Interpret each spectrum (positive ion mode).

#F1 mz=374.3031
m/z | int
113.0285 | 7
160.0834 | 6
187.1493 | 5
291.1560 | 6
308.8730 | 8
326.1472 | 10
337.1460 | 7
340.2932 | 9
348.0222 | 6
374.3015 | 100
The ion is C22H41NNaO2+. Another ion of the same compound would help confirm this. Retention time: 5.1 min.

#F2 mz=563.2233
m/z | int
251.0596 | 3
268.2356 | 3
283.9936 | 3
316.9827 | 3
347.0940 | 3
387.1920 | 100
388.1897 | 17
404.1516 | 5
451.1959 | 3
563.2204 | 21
Losses from the precursor: C6H8O6 to 387.1920. Formula candidates: C27H35N2O11+ (score 0.09, explains 86%). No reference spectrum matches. Retention time: 4.3 min.

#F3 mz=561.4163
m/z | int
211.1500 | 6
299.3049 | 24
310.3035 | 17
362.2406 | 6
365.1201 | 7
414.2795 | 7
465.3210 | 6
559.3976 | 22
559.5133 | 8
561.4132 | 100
Ion formula probably C32H58NaO6+. A better scan would help confirm this. Retention time: 5.4 min.

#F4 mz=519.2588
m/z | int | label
121.1012 | 16 | C9H13+
123.1155 | 29 | C9H15+
133.0290 | 18 | C8H5O2+
147.0782 | 16 | 
151.0369 | 37 | 
307.2073 | 19 | C22H27O+
325.2150 | 100 | C22H29O2+
326.2180 | 26 | 
343.2231 | 80 | C22H31O3+
344.2307 | 28 | 
Ion formula probably C28H39O9+. Retention time: 4.3 min.

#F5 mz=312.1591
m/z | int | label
84.0795 | 9 | C5H10N+
112.0764 | 17 | C6H10NO+
169.0652 | 22 | C12H9O+
197.0592 | 21 | C13H9O2+
198.0614 | 12 | 
227.0699 | 100 | C14H11O3+
228.0732 | 32 | 
229.0838 | 9 | C14H13O3+
295.2282 | 11 | 
312.1596 | 83 | precursor
Tentatively Piperettine, O=C(C=CC=CC=Cc1ccc2c(c1)OCO2)N1CCCCC1 (C19H21NO3, [M+H]+). Class: Benzodioxoles. Retention time: 4.2 min.
Candidates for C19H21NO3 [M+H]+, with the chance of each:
  Piperettine, O=C(C=CC=CC=Cc1ccc2c(c1)OCO2)N1CCCCC1: 64%
  not listed: 36%

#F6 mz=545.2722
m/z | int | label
199.0213 | 7 | C6H8NaO6+
200.0304 | 1 | 
351.2311 | 2 | 
369.2386 | 40 | C22H34NaO3+
370.2439 | 6 | 
371.3576 | 1 | 
443.2363 | 1 | 
449.2236 | 1 | 
467.0106 | 1 | 
545.2739 | 100 | precursor
C28H42NaO9+; most likely C28H42O9 as [M+Na]+. No structure assigned. Retention time: 4.7 min.

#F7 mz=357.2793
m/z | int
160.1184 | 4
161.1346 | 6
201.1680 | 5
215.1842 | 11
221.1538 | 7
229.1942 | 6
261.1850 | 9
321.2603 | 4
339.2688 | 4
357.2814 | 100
Ion formula probably C24H37O2+. Retention time: 4.1 min.

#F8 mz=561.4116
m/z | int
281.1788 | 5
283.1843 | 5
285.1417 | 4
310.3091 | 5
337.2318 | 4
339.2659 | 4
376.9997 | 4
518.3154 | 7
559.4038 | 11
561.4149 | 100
Ion formula probably C32H58NaO6+. A better scan would help confirm this. Retention time: 5.4 min.

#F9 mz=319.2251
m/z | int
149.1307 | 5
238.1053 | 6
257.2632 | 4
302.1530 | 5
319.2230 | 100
Ion formula probably C20H31O3+. A better scan would help confirm this. Retention time: 4.6 min.

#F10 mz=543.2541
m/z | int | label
200.0232 | 4 | 
349.2244 | 8 | C17H33O7+
350.2310 | 5 | 
367.1760 | 5 | 
367.2214 | 29 | C22H32NaO3+
368.2228 | 10 | 
420.8698 | 5 | 
493.9954 | 4 | 
540.2444 | 5 | 
543.2548 | 100 | precursor
C28H40NaO9+; most likely C28H40O9 as [M+Na]+. No structure assigned. A better scan would help confirm this. Retention time: 4.5 min.
Candidates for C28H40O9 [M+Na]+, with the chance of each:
  CC(=O)C1(OC2OC(C(=O)O)C(O)C(O)C2O)CCC2C3CC(C)C4=CC(=O)CCC4(C)C3CCC21C: 37%
  CC(=O)C1C(OC2OC(C(=O)O)C(O)C(O)C2O)CC2C3CC(C)C4=CC(=O)CCC4(C)C3CCC21C: 13%
  not listed: 50%

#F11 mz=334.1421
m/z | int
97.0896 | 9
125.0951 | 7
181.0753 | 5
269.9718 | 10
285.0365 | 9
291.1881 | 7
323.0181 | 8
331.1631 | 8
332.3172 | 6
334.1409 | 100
The ion is C19H21NNaO3+. Another ion of the same compound would help confirm this. Retention time: 4.2 min.

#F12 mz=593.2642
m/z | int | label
299.1314 | 5 | 
308.0668 | 7 | C19H11NNaO2+
308.1239 | 100 | C17H19NNaO3+
309.1299 | 22 | 
309.1993 | 6 | 
326.1384 | 31 | 
327.1422 | 6 | 
390.8484 | 5 | 
395.3080 | 5 | 
593.2615 | 10 | precursor
The ion is C34H38N2NaO6+. A better scan would help confirm this. Retention time: 3.9 min.

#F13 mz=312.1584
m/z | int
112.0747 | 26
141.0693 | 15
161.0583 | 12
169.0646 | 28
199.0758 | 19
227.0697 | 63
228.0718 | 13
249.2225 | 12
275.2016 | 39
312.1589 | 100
Tentatively Piperettine, O=C(C=CC=CC=Cc1ccc2c(c1)OCO2)N1CCCCC1 (C19H21NO3, [M+H]+). Retention time: 4.2 min.

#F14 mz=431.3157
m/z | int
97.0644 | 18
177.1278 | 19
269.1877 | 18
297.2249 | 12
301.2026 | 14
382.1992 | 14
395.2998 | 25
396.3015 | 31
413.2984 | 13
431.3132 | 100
Ion formula probably C27H43O4+. Retention time: 4.4 min.

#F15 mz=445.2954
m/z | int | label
121.1013 | 13 | C9H13+
157.1234 | 13 | C9H17O2+
253.1949 | 70 | C19H25+
271.2055 | 100 | C19H27O+
272.2073 | 23 | 
283.1148 | 15 | 
360.8537 | 12 | 
400.2939 | 15 | 
442.1863 | 14 | 
445.2969 | 56 | precursor
C27H41O5+; most likely C27H40O5 as [M+H]+. No structure assigned. A better scan would help confirm this. Retention time: 4.4 min.

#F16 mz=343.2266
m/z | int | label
81.0687 | 35 | C6H9+
95.0846 | 59 | C7H11+
109.0972 | 27 | 
151.0392 | 100 | C8H7O3+
173.0607 | 35 | C11H9O2+
191.0688 | 29 | C11H11O3+
307.2078 | 33 | C22H27O+
325.2132 | 92 | C22H29O2+
326.2180 | 23 | 
343.2295 | 49 | precursor
[M+H]+ of C22H30O3; probably C=CCC=CCC=CCCCCCCCc1cccc(O)c1C(=O)O or a near isomer. Retention time: 4.3 min.
Candidates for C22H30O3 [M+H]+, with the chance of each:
  C=CCC=CCC=CCCCCCCCc1cccc(O)c1C(=O)O: 87%
  not listed: 13%

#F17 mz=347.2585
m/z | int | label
107.0482 | 8 | C7H7O+
131.0873 | 9 | C10H11+
133.0283 | 21 | C8H5O2+
147.0822 | 11 | C10H11O+
151.0388 | 100 | C8H7O3+
161.0582 | 30 | C10H9O2+
189.0919 | 9 | C12H13O2+
227.1405 | 8 | 
329.2482 | 36 | C22H33O2+
347.2552 | 60 | precursor
Tentatively Ginkgolic acid, CCCCCCC=CCCCCCCCc1cccc(O)c1C(=O)O or a related isomer (C22H34O3, [M+H]+). Class: Benzene and substituted derivatives. Retention time: 4.7 min.
Candidates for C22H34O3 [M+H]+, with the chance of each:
  Ginkgolic acid, CCCCCCC=CCCCCCCCc1cccc(O)c1C(=O)O: 62%
  not listed: 38%

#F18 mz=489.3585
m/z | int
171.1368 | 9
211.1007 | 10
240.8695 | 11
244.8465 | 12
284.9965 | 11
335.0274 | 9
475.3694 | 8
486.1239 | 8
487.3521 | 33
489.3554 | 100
Ion formula probably C30H49O5+. Retention time: 5.1 min.

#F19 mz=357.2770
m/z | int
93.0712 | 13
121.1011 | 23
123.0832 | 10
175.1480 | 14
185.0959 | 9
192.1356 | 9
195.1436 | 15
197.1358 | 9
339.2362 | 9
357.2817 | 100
Ion formula probably C24H37O2+. Retention time: 4.1 min.

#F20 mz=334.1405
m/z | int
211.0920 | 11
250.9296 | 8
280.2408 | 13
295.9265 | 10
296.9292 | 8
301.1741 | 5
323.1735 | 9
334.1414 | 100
The ion is C19H21NNaO3+. Another ion of the same compound would help confirm this. Retention time: 4.2 min.

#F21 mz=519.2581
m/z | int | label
133.1002 | 20 | C10H13+
137.1332 | 19 | C10H17+
151.0395 | 47 | C8H7O3+
173.0606 | 21 | C11H9O2+
243.1377 | 17 | C16H19O2+
307.2053 | 21 | C22H27O+
325.2144 | 100 | C22H29O2+
326.2104 | 28 | 
343.2241 | 81 | C22H31O3+
501.2457 | 21 | C28H37O8+
Ion formula probably C28H39O9+. Retention time: 4.3 min.

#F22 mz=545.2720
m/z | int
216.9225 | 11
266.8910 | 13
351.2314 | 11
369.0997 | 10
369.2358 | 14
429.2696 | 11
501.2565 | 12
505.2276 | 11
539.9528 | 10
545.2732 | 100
Ion formula probably C28H42NaO9+. A better scan would help confirm this. Retention time: 4.6 min.

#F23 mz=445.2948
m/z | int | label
133.1037 | 10 | 
157.1045 | 15 | 
206.8826 | 10 | 
253.1980 | 32 | C19H25+
254.2013 | 15 | 
271.2062 | 100 | C19H27O+
272.2118 | 13 | 
325.1948 | 10 | 
364.8953 | 10 | 
445.2954 | 37 | precursor
Ion formula probably C27H41O5+. Retention time: 4.4 min.
Candidates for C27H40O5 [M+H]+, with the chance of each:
  CC12CCC3C(CC=C4CC(OC(=O)CCCCCCC(=O)O)CCC43C)C1CCC2=O: 27%
  not listed: 73%

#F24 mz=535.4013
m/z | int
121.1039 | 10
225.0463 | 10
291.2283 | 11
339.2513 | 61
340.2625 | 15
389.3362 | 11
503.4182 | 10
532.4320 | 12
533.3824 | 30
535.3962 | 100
Ion formula probably C32H55O6+. A better scan would help confirm this. Retention time: 5.3 min.

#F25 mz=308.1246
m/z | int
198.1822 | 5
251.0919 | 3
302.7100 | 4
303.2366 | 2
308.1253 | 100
The ion is C17H19NNaO3+. Another ion of the same compound would help confirm this. Retention time: 3.9 min.

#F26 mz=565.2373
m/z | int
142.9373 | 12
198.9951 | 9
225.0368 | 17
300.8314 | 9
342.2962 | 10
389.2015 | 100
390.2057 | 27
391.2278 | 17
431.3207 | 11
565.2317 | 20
Losses from the precursor: C6H8O6 to 389.2015. No confident formula. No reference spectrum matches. Retention time: 4.5 min.

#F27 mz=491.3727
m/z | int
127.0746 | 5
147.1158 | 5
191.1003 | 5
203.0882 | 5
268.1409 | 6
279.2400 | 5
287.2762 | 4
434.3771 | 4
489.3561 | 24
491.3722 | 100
Ion formula probably C30H51O5+. A better scan would help confirm this. Retention time: 5.4 min.

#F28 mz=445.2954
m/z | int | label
147.1200 | 15 | 
219.1944 | 10 | C12H27O3+
253.1646 | 11 | 
271.2075 | 100 | C19H27O+
387.2451 | 10 | 
413.3173 | 13 | 
427.2762 | 10 | 
443.1605 | 10 | 
443.2395 | 12 | 
445.2972 | 45 | precursor
C27H41O5+; most likely C27H40O5 as [M+H]+. No structure assigned. Class: Steroids and steroid derivatives. A better scan would help confirm this. Retention time: 4.5 min.

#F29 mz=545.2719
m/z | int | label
175.1292 | 2 | 
181.0096 | 4 | C6H6NaO5+
199.0237 | 5 | 
223.0207 | 2 | C8H8NaO6+
248.9561 | 2 | 
321.1620 | 2 | 
369.2440 | 34 | 
370.2414 | 11 | 
401.2213 | 2 | C20H33O8+
545.2719 | 100 | precursor
Ion formula probably C28H42NaO9+. A better scan would help confirm this. Retention time: 4.7 min.

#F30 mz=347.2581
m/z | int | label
133.0269 | 26 | C8H5O2+
133.0673 | 7 | 
151.0386 | 100 | C8H7O3+
152.0414 | 10 | 
161.0603 | 23 | C10H9O2+
165.0526 | 6 | 
207.1063 | 7 | 
329.2520 | 31 | 
330.2585 | 9 | 
347.2582 | 58 | precursor
C22H35O3+; most likely C22H34O3 as [M+H]+. No structure assigned. A better scan would help confirm this. Retention time: 4.7 min.
Candidates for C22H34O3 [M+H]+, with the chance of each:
  Ginkgolic acid, CCCCCCC=CCCCCCCCc1cccc(O)c1C(=O)O: 21%
  6-((Z)-pentadec-10-en-1-yl)salicylic acid, CCCCC=CCCCCCCCCCc1cccc(O)c1C(=O)O: 3%
  not listed: 76%

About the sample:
Sample origin: Homo sapiens
Mass spectrometer: maXis
Preparation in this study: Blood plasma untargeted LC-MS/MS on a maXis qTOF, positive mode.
Run details: material: blood plasma; treatment: probe drugs (omeprazole, dextromethorphan, caffeine, midazolam); method: LC-MS/MS positive mode maXis; clinical group: after antibiotics; time: 030 min after dosing
Dataset: INN - Drug Metabolism Blood
Repository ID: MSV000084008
